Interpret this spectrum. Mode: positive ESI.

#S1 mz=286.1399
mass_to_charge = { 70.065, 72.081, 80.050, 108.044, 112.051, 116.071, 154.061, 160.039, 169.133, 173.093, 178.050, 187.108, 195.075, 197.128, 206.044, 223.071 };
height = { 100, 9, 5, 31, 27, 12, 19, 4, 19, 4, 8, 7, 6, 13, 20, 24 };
C12H20N3O5+; most likely C12H19N3O5 as [M+H]+. No structure assigned. A better scan would help confirm this. Confidence 0.88. Observed at 1.3 min.
Candidates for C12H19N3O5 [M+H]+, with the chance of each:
0.12 CC(=O)N1CCCC1C(=O)NC(CCC(N)=O)C(=O)O (in silico)
0.88 something else
Peak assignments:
70.065 C4H8N+
72.081 C4H10N+
80.050 C5H6N+
108.044 C6H6NO+
112.051 C4H6N3O+
116.071 C5H10NO2+
154.061 C6H8N3O2+
160.039 C9H6NO2+
169.133 C9H17N2O+
178.050 C9H8NO3+
187.108 C8H15N2O3+
195.075 C9H11N2O3+
197.128 C10H17N2O2+
223.071 C10H11N2O4+

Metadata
Source: Mus musculus
Mass spectrometer: Q Exactive
Material: cecum
Extract: 70% methanol
Study: BAAT knockout mouse metabolome
Accession: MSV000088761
